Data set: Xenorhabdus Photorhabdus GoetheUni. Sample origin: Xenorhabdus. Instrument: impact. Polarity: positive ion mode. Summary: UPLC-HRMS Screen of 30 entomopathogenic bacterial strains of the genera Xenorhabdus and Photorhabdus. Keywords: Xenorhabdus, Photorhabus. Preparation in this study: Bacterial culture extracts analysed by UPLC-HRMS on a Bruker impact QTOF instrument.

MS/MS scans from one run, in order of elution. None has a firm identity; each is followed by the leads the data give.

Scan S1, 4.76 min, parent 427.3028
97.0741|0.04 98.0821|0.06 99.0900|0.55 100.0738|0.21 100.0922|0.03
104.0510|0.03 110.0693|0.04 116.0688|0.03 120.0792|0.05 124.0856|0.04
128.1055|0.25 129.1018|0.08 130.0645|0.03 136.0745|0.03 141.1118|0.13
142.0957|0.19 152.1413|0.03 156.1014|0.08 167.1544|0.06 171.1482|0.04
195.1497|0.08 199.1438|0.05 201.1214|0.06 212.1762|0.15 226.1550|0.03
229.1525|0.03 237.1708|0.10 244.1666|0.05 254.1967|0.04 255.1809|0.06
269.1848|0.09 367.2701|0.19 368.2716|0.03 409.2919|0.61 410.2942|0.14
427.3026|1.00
Losses from the precursor: H2O to 409.2919. [M+H]+ of C20H38N6O4; probably leupeptin, CC(=O)NC(CC(C)C)C(=O)NC(CC(C)C)C(=O)NC(C=O)CCCNC(=N)N or a near isomer. Likely class: Carboxylic acids and derivatives.
Candidates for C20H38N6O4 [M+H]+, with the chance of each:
leupeptin, CC(=O)NC(CC(C)C)C(=O)NC(CC(C)C)C(=O)NC(C=O)CCCNC(=N)N: 24%
Acetyl-leucyl-isoleucyl-argininal, CCC(C)C(NC(=O)C(CC(C)C)NC(C)=O)C(=O)NC(C=O)CCCNC(=N)N: 3%
none of these: 73%

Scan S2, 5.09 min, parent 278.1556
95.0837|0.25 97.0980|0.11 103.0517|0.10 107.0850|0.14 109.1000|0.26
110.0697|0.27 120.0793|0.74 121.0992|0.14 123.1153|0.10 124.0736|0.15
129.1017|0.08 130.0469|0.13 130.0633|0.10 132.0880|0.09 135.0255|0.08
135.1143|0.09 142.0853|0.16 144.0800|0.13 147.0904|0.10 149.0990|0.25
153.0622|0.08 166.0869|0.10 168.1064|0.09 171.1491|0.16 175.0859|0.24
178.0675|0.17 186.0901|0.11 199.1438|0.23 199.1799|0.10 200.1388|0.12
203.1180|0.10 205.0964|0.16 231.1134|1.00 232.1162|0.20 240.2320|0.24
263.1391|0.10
By mass alone: 107.0850 C8H11+. Formula: undetermined. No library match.

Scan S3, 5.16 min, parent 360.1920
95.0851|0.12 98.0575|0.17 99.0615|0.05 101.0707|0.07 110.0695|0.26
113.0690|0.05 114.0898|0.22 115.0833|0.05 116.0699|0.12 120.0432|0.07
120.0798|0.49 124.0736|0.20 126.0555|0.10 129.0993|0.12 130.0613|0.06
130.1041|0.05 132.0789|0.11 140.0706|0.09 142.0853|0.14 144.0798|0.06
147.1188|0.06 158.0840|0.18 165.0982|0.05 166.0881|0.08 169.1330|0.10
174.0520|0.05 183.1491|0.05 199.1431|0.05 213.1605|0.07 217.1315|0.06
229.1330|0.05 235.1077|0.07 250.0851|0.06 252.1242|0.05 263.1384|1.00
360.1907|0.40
Tentative composition C19H26N3O4+. This scan alone may not settle the call.
Candidates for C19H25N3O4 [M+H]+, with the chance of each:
Pro-Pro-Phe, O=C(O)C(Cc1ccccc1)NC(=O)C1CCCN1C(=O)C1CCCN1: 25%
Pro-Phe-Pro, O=C(NC(Cc1ccccc1)C(=O)N1CCCC1C(=O)O)C1CCCN1: 6%
Phe-Pro-Pro, NC(Cc1ccccc1)C(=O)N1CCCC1C(=O)N1CCCC1C(=O)O: 4%
none of these: 65%

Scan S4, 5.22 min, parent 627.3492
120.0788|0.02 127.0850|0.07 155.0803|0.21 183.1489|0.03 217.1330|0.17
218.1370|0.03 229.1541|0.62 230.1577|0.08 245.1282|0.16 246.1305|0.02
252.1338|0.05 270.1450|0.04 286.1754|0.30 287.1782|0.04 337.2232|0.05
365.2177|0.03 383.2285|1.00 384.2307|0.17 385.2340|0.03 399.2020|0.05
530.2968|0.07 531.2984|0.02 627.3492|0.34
Assigned ions: 530.2968 C27H40N5O6+, 217.1330 C13H17N2O+, 155.0803 C7H11N2O2+. [M+H]+ of C32H46N6O7; probably Isoleucine, L-prolyl-phenylalanyl-prolylglycyl-prolyl-, CCC(C)C(NC(=O)C1CCCN1C(=O)CNC(=O)C1CCCN1C(=O)C(Cc1ccccc1)NC(=O)C1CCCN1)C(=O)O or a near isomer. Likely class: Polypeptides.
Candidates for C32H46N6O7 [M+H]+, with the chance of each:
Isoleucine, L-prolyl-phenylalanyl-prolylglycyl-prolyl-, CCC(C)C(NC(=O)C1CCCN1C(=O)CNC(=O)C1CCCN1C(=O)C(Cc1ccccc1)NC(=O)C1CCCN1)C(=O)O: 71%
CC(C)CC(NC(=O)C1CCCN1C(=O)CNC(=O)C1CCCN1C(=O)C(Cc1ccccc1)NC(=O)C1CCCN1)C(=O)O (in silico): 3%
none of these: 26%

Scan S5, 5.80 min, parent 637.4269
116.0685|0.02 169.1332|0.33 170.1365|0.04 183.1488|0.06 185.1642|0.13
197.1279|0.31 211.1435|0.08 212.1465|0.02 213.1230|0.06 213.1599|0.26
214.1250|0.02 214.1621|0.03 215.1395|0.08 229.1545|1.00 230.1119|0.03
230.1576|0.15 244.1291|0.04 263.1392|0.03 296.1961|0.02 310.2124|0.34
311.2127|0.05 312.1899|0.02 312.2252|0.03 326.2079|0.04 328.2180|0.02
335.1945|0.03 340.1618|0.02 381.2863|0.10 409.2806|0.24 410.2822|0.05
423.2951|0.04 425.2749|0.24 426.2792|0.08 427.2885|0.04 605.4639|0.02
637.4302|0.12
Peaks explained: 197.1279 C10H17N2O2+, 169.1332 C9H17N2O+. C32H57N6O7+; most likely C32H56N6O7 as [M+H]+. No structure assigned.

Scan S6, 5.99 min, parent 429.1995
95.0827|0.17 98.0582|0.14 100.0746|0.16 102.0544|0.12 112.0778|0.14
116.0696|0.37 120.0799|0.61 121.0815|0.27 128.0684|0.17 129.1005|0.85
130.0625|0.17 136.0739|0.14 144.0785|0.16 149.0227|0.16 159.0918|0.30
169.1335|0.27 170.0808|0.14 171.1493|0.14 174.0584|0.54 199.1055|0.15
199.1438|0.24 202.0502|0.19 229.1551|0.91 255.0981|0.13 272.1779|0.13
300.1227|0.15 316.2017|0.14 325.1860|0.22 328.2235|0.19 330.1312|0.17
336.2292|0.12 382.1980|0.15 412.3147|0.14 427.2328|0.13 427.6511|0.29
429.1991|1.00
By mass alone: 171.1493 C9H19N2O+, 116.0696 C5H10NO2+, 102.0544 C4H8NO2+. Ranked ion formulas (unconfirmed): C19H30N6NaO2S+ (95% of fragment height). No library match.

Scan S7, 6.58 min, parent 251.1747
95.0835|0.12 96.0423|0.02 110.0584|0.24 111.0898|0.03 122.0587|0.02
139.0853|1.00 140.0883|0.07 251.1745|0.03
Peaks explained: 139.0853 C7H11N2O+, 110.0584 C6H8NO+, 95.0835 C7H11+. Tentative composition C14H23N2O2+.
Candidates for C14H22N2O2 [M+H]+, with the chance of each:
Pyrrolizixenamide D, CC(C)CCCC(=O)NC1=CC(=O)C2CCCN12: 24%
Pyrrolizixenamide B, CCCCCCC(=O)NC1=CC(=O)C2CCCN12: 15%
CCC(C)CCC(=O)NC1=CC(=O)C2CCCN12 (in silico): 3%
none of these: 58%

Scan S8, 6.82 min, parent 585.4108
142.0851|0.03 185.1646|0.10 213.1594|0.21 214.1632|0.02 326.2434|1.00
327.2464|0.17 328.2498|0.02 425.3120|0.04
Tentatively CNC(C(=O)NC(C(=O)N(C)C(C(=O)NC(C(=O)NCCc1c[nH]c2ccccc12)C(C)C)C(C)C)C(C)C)C(C)C or a related isomer (C32H52N6O4, [M+H]+).
Candidates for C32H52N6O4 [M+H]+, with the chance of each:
CNC(C(=O)NC(C(=O)N(C)C(C(=O)NC(C(=O)NCCc1c[nH]c2ccccc12)C(C)C)C(C)C)C(C)C)C(C)C: 57%
none of these: 43%

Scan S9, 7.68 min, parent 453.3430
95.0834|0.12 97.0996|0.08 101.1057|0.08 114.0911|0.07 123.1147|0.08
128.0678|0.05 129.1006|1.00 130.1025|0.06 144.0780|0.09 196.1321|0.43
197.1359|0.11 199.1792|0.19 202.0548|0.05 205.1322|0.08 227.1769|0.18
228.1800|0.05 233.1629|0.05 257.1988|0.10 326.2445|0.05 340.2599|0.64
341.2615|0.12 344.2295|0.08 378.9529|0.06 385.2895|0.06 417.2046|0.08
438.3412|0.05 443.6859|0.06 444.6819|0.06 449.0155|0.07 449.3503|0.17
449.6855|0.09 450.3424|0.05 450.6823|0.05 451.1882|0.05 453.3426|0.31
By mass alone: 101.1057 C5H13N2+, 97.0996 C7H13+. Formula: undetermined. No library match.

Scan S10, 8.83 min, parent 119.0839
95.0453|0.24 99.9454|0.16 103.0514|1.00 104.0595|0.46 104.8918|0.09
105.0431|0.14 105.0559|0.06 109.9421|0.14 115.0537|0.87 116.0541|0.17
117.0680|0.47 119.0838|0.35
Tentative composition C9H11+. Much of the strong signal is not assigned to this ion.

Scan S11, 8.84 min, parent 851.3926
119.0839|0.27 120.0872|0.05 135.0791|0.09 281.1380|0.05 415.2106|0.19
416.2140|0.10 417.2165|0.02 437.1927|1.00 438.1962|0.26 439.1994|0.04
Fragments: 281.1380 C15H21O5+, 135.0791 C9H11O+, 119.0839 C9H11+. Tentative composition C48H60NaO12+.

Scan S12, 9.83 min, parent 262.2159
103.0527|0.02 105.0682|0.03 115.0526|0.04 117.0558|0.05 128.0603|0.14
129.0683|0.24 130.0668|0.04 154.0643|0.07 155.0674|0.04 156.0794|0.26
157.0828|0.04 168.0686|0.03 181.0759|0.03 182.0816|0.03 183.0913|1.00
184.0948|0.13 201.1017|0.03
Tentative composition C17H28NO+. This scan alone may not settle the call. Much of the strong signal is not assigned to this ion.

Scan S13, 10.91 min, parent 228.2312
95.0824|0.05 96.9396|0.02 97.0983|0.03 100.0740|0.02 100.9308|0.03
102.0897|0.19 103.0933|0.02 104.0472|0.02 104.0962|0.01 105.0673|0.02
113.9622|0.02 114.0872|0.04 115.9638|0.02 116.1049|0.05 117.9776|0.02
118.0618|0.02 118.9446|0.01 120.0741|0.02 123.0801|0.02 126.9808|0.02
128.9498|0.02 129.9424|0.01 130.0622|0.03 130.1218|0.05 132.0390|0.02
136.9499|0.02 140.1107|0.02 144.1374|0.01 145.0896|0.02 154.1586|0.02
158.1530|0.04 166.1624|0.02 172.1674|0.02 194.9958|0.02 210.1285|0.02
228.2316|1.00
Fragments: 158.1530 C9H20NO+, 130.1218 C7H16NO+, 116.1049 C6H14NO+, 102.0897 C5H12NO+. Tentative composition C14H30NO+.

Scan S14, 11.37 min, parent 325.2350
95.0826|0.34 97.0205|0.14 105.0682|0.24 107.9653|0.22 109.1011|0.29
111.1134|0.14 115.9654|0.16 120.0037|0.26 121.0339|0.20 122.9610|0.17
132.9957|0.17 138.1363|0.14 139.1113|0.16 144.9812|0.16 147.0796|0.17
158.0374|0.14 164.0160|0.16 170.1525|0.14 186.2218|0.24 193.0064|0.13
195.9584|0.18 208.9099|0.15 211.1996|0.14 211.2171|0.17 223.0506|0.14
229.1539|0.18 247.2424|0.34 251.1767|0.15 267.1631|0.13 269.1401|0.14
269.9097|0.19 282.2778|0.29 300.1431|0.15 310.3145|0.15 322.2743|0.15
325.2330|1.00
Tentative composition C17H34NaO4+. This ion alone may not settle the call. Much of the strong signal is not assigned to this ion.

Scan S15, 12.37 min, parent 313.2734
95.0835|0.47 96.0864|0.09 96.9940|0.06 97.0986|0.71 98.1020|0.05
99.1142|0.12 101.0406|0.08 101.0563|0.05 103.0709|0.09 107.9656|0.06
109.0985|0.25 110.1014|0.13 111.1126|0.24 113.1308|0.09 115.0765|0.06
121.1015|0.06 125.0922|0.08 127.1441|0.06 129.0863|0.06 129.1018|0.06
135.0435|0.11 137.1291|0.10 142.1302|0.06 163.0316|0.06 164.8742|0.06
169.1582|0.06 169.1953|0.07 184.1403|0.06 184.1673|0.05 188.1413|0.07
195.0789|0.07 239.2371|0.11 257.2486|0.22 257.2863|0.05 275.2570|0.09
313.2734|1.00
Main product ions: 275.2570 C16H35O3+, 239.2371 C16H31O+, 109.0985 C8H13+, 99.1142 C7H15+, 97.0986 C7H13+, 95.0835 C7H11+. Tentative composition C19H37O3+.

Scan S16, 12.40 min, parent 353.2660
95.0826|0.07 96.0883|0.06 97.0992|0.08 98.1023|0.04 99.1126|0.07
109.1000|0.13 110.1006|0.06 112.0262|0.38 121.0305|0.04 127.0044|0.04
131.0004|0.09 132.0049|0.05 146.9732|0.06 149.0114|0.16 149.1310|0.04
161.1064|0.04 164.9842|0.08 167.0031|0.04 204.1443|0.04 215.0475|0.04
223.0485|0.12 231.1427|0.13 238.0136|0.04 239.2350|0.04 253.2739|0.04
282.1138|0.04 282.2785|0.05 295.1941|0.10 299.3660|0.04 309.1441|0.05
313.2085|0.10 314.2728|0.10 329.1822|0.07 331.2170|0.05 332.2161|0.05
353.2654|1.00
Tentative composition C19H38NaO4+. This ion alone may not settle the call.
